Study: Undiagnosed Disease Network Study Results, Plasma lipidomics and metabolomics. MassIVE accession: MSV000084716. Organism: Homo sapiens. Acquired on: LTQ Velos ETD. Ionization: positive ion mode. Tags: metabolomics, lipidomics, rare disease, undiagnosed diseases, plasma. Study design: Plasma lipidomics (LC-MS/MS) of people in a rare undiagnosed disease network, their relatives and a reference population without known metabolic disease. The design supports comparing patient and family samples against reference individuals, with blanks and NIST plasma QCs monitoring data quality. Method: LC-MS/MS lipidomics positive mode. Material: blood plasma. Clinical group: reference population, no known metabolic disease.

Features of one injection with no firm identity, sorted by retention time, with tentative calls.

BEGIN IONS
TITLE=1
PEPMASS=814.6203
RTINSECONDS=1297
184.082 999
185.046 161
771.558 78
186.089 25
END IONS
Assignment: Best ion formula, uncertain: C46H87NO8P+. What was isolated is the M+2 isotope of that ion.

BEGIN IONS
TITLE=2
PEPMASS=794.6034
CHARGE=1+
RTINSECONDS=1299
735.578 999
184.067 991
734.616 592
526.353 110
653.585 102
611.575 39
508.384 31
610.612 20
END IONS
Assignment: Best ion formula, uncertain: C46H85NO7P+. A better scan would help confirm this. Some main peaks are unassigned, so the spectrum may be mixed.

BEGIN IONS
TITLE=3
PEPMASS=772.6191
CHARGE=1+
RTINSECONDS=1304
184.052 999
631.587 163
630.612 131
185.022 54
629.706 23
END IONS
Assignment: Likely the lipid PC O-36:2 (C44H86NO7P, [M+H]+). (p = 0.72).
Assigned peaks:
- 185.022: C4H10O6P+

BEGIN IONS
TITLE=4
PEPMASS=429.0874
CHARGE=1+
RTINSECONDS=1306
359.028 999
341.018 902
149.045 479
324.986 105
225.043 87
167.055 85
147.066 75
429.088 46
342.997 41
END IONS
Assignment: Likely siloxane background ion. (p = 0.95)

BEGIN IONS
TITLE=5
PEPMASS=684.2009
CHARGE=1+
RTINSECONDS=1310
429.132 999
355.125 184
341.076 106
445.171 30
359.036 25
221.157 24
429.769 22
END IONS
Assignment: Likely siloxane background ion. A better scan would help confirm this. (p = 0.93)

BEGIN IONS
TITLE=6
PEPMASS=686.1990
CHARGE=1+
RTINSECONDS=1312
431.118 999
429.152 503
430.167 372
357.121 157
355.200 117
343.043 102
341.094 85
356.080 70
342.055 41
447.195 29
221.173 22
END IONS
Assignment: Likely siloxane background ion. A better scan would help confirm this. (p = 0.93)

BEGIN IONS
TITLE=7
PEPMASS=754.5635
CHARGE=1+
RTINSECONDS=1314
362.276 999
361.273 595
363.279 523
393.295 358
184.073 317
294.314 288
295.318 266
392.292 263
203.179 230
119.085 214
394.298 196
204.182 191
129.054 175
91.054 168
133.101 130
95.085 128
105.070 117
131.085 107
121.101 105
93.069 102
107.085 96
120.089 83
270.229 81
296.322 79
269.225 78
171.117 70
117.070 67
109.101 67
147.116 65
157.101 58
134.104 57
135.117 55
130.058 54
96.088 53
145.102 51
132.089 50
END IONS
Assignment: Low-mass fragments fit 171.117 C13H15+, 157.101 C12H13+, 147.116 C11H15+, 145.102 C11H13+, 135.117 C10H15+, 133.101 C10H13+, 131.085 C10H11+, 129.054 C6H9O3+, 121.101 C9H13+, 119.085 C9H11+, 117.070 C9H9+, 109.101 C8H13+, 107.085 C8H11+, 105.070 C8H9+, 95.085 C7H11+, 93.069 C7H9+, 91.054 C7H7+. Possible markers: 91.054 (benzyl or tropylium).

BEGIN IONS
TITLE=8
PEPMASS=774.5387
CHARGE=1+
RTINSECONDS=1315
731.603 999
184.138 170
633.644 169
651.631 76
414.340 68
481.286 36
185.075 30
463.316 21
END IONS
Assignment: The ion is C43H78NNaO7P+. Another ion of the same compound would help confirm this. Some main peaks are unassigned, so the spectrum may be mixed.

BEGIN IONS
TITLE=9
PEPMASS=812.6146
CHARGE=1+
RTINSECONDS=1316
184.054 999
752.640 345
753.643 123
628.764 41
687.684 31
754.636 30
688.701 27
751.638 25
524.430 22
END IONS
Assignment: Best ion formula, uncertain: C46H87NO8P+.

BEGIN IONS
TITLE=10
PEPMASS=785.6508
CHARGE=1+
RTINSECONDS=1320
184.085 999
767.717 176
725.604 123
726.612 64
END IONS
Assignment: Likely the lipid SM 40:2;O2 (C45H89N2O6P, [M+H]+). (p = 0.75).
Assigned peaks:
- 726.612: C43H85NO5P+ (C2H5NO lost)

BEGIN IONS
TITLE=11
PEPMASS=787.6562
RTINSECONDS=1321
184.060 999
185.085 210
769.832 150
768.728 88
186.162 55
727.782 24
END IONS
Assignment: Best ion formula, uncertain: C45H90N2O6P+. What was isolated is the M+2 isotope of that ion.

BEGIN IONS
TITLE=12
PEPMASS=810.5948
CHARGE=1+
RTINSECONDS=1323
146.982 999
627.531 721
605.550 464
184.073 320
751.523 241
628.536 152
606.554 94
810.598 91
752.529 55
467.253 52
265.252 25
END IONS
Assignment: Best ion formula, uncertain: C44H86NNaO8P+. A better scan would help confirm this. (p = 0.89).
Assigned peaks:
- 146.982: C2H5NaO4P+
- 467.253: C23H41NaO6P+
- 605.550: C39H73O4+
- 751.523: C41H77NaO8P+ (C3H9N lost)
- 810.598: precursor

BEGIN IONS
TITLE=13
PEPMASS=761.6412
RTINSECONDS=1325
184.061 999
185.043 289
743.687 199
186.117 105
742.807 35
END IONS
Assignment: Best ion formula, uncertain: C43H88N2O6P+. What was isolated is the M+2 isotope of that ion.

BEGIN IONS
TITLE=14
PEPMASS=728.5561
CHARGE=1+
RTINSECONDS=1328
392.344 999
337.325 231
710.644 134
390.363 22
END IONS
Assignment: The ion is C41H79NO7P+. A better scan would help confirm this. (p = 0.94)

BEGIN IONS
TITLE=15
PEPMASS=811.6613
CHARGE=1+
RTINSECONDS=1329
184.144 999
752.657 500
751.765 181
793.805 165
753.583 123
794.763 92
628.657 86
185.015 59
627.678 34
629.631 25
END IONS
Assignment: Best ion formula, uncertain: C45H93N2NaO6P+. A better scan would help confirm this.

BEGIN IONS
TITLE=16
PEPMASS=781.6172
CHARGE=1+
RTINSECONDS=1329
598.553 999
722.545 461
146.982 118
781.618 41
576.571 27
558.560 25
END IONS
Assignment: C43H87N2NaO6P+; most likely C43H87N2O6P as [M+Na]+. No structure assigned. Class: Sphingolipids. (p = 0.93).
Assigned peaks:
- 146.982: C2H5NaO4P+
- 722.545: C40H78NNaO6P+ (C3H9N lost)
- 781.618: precursor
